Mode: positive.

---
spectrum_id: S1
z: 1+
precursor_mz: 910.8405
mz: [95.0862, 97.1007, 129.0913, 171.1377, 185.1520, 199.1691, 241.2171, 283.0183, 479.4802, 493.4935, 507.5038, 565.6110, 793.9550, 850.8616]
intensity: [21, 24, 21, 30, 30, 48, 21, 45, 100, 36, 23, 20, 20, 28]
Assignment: Low-mass fragments fit 171.1377 C10H19O2+, 129.0913 C7H13O2+, 97.1007 C7H13+. Formula: undetermined. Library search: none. Elutes at 4153 s.

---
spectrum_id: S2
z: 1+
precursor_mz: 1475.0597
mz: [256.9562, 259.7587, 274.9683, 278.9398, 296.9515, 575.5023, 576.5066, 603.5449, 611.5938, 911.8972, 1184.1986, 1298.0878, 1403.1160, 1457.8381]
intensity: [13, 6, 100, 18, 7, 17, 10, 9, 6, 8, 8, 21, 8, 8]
ion: ["C4H4NO10P+•", null, null, null, null, null, null, null, null, null, null, null, null, null]
Assignment: Ion formula probably C81H154NO17P2+. Elutes at 4157 s.

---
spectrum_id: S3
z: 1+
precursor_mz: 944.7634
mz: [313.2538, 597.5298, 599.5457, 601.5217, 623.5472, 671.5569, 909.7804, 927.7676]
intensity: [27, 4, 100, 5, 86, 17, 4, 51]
ion: [null, null, null, null, null, "C43H75O5+", null, "C61H101NO5+•"]
Assignment: Ion formula C61H102NO6+; adduct and structure open. A better scan would help confirm this. Elutes at 4162 s.

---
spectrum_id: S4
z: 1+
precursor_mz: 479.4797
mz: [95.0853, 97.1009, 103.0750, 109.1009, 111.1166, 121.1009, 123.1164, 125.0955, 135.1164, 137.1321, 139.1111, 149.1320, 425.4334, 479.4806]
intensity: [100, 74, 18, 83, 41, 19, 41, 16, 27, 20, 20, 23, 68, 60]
ion: ["C7H11+", "C7H13+", "C5H11O2+", "C8H13+", "C8H15+", "C9H13+", "C9H15+", "C8H13O+", "C10H15+", "C10H17+", "C9H15O+", "C11H17+", "C28H57O2+ (C4H6 lost)", "C32H63O2+ precursor"]
Assignment: Ion formula probably C32H63O2+. Elutes at 4174 s.

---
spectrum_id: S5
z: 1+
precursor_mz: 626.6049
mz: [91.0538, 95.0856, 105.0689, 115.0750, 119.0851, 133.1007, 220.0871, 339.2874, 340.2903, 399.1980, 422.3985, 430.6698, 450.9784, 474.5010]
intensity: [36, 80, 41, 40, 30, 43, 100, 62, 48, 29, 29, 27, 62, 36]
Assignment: Ion formula probably C39H80NO4+. Elutes at 4175 s.

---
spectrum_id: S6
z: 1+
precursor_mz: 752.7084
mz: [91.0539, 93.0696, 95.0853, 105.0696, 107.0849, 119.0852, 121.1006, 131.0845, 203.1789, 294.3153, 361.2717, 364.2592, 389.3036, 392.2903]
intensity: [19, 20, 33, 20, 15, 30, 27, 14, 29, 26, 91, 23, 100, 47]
ion: ["C7H7+", "C7H9+", "C7H11+", "C8H9+", "C8H11+", "C9H11+", "C9H13+", "C10H11+", "C15H23+", "C20H40N+", "C23H37O3+", null, "C25H41O3+", null]
Assignment: Tentatively the lipid Cer 47:1;O4 (C47H93NO5, [M+H]+). A better scan would help confirm this. Elutes at 4181 s.

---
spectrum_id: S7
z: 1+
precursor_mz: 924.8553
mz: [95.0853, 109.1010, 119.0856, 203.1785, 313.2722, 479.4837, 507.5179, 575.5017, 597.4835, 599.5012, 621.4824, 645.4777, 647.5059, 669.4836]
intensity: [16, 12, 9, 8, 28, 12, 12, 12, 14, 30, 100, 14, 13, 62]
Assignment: Low-mass fragments fit 119.0856 C9H11+, 109.1010 C8H13+, 95.0853 C7H11+. Formula: undetermined. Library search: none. Elutes at 4183 s.

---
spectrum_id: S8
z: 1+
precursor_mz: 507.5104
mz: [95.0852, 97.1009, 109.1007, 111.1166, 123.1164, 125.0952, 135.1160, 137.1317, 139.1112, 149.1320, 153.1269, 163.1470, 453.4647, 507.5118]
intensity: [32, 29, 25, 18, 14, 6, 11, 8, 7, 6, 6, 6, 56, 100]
ion: ["C7H11+", "C7H13+", "C8H13+", "C8H15+", "C9H15+", "C8H13O+", "C10H15+", "C10H17+", "C9H15O+", "C11H17+", "C10H17O+", "C12H19+", "C30H61O2+ (C4H6 lost)", "C34H67O2+ precursor"]
Assignment: Ion formula probably C34H67O2+. Elutes at 4192 s.

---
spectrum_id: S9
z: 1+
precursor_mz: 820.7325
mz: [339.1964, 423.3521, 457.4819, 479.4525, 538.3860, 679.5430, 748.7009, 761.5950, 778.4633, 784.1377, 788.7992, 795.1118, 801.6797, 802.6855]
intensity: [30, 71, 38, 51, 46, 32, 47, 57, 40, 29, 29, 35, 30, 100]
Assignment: Ion formula C51H98NO6+; adduct and structure open. A better scan would help confirm this. Elutes at 4193 s.

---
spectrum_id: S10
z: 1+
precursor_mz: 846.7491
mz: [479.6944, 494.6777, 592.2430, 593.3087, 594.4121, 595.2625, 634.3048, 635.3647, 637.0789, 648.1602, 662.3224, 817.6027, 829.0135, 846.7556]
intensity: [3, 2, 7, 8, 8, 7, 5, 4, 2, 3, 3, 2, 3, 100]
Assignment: Ion formula C53H100NO6+; adduct and structure open. A better scan would help confirm this. Elutes at 4206 s.

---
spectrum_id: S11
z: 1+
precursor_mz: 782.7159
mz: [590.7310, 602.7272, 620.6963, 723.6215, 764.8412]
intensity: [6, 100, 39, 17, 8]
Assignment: Ion formula C48H96NO6+; adduct and structure open. A better scan would help confirm this. Elutes at 4206 s.

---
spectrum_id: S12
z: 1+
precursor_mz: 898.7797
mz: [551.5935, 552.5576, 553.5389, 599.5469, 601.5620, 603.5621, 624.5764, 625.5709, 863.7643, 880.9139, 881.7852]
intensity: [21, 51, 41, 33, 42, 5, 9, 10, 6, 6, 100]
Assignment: Ion formula probably C57H104NO6+. A better scan would help confirm this. Elutes at 4213 s.

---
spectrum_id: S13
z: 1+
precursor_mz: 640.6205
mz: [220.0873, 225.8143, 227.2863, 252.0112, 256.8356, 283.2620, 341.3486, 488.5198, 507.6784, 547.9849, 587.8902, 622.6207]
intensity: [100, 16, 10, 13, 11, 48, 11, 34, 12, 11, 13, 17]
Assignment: Ion formula probably C40H82NO4+. Elutes at 4213 s.

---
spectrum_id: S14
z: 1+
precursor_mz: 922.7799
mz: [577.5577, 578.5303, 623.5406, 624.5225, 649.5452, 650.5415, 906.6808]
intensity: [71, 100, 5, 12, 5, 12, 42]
ion: ["C41H71N+•", "C40H68NO+", "C42H71O3+", null, null, null, null]
Assignment: Ion formula probably C59H104NO6+. Elutes at 4215 s.

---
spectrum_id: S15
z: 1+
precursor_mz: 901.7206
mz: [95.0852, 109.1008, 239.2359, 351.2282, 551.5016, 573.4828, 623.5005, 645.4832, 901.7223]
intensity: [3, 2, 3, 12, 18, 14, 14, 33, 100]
ion: ["C7H11+", "C8H13+", "C16H31O+", "C22H32NaO2+", null, "C35H66NaO4+", null, "C41H66NaO4+", "C57H98NaO6+ precursor"]
Assignment: Ion formula probably C57H98NaO6+. Elutes at 4216 s.

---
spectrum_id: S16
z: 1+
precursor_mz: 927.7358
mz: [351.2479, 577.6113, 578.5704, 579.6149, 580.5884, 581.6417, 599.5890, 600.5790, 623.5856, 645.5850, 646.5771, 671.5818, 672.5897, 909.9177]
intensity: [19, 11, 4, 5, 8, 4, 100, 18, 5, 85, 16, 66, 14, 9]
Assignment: Ion formula C59H100NaO6+; adduct and structure open. A better scan would help confirm this. Elutes at 4222 s.

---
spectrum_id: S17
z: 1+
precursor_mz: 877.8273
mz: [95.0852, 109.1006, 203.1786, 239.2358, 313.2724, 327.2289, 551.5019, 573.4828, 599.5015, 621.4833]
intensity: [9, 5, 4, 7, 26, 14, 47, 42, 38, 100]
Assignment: Ion formula probably C55H109N2O5+. This ion alone may not settle the call. Elutes at 4235 s.

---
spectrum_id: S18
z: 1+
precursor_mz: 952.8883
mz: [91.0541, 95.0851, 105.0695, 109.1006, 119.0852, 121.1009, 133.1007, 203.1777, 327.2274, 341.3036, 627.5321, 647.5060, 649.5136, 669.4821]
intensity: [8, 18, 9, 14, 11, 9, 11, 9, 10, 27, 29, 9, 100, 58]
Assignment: Low-mass fragments fit 133.1007 C10H13+, 121.1009 C9H13+, 119.0852 C9H11+, 109.1006 C8H13+, 105.0695 C8H9+, 95.0851 C7H11+, 91.0541 C7H7+. Formula: undetermined. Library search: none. Elutes at 4238 s.

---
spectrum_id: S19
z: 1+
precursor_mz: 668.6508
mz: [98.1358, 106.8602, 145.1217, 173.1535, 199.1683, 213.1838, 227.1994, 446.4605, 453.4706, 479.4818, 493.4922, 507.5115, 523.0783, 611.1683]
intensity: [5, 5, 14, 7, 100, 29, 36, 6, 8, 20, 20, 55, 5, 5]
ion: [null, null, "C8H17O2+", "C10H21O2+", "C12H23O2+", "C13H25O2+", "C14H27O2+", null, null, "C32H63O2+", null, "C34H67O2+", null, null]
Assignment: Ion formula probably C42H86NO4+. Elutes at 4240 s.

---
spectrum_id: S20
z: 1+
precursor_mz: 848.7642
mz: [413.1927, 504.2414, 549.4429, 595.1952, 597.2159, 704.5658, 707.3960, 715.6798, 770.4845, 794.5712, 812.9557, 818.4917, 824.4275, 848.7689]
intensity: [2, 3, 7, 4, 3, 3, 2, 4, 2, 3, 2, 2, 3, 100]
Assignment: Ion formula C53H102NO6+; adduct and structure open. A better scan would help confirm this. Elutes at 4241 s.

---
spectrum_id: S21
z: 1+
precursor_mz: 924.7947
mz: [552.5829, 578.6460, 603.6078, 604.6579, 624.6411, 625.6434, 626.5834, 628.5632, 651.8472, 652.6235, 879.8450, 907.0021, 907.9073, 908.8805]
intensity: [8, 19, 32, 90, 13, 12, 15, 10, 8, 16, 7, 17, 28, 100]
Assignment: Ion formula probably C59H106NO6+. Elutes at 4248 s.

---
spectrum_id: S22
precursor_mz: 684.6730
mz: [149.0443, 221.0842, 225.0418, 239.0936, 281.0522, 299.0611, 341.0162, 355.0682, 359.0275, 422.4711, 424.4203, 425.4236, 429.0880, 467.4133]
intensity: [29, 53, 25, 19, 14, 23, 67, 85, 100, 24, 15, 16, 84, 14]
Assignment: Formula: undetermined. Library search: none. Elutes at 4248 s.

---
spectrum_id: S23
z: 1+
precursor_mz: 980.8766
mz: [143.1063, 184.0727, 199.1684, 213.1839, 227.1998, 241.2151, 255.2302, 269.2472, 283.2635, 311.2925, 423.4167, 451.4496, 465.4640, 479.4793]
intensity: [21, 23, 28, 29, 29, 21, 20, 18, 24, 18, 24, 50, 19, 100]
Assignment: Low-mass fragments fit 143.1063 C8H15O2+. Formula: undetermined. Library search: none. Elutes at 4257 s.

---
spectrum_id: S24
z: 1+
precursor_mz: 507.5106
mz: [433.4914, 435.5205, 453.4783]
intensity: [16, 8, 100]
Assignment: Ion formula probably C34H67O2+. A better scan would help confirm this. Elutes at 4267 s.

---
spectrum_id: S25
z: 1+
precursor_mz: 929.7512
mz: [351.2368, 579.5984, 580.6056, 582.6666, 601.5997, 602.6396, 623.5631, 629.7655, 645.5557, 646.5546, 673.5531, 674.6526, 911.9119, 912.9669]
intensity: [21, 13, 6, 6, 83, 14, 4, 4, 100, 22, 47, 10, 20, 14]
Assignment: Ion formula C59H102NaO6+; adduct and structure open. A better scan would help confirm this. Elutes at 4271 s.

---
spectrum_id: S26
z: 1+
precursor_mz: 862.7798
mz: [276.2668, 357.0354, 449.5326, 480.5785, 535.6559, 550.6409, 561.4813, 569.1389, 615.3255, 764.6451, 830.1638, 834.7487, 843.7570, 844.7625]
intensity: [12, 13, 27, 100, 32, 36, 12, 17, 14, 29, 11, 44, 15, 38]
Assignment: Ion formula probably C54H104NO6+. Elutes at 4274 s.

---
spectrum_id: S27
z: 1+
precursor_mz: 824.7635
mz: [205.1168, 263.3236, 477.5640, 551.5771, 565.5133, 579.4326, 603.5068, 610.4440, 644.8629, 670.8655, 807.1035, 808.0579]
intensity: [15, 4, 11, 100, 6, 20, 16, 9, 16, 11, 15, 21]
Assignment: Ion formula probably C51H102NO6+. Elutes at 4280 s.

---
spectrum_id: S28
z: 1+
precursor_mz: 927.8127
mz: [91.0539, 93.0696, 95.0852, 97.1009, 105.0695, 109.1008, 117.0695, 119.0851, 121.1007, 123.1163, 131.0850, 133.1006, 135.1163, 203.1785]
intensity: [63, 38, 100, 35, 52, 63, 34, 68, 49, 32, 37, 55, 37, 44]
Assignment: Ion formula probably C59H108NO6+. Elutes at 4280 s.

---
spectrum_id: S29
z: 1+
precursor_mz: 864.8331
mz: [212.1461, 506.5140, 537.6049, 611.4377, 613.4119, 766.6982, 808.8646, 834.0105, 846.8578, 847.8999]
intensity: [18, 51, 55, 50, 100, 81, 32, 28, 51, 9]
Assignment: Ion formula probably C55H110NO5+. A better scan would help confirm this. Elutes at 4289 s.

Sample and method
Organism or sample type: Mus musculus
MS platform: LTQ Orbitrap Velos
Preparation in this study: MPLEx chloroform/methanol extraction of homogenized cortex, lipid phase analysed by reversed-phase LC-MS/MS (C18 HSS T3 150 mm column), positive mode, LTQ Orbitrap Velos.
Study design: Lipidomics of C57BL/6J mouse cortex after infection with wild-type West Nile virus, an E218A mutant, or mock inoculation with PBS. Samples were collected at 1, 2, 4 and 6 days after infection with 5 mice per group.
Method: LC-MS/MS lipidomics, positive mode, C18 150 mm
Strain: C57BL/6J
Time: 4 days
Treatment: wild-type West Nile virus
Material: brain cortex
Extract: MPLEx chloroform/methanol, lipid phase
Title: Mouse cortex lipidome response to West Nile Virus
Tags: omics, lipidomics, WNV
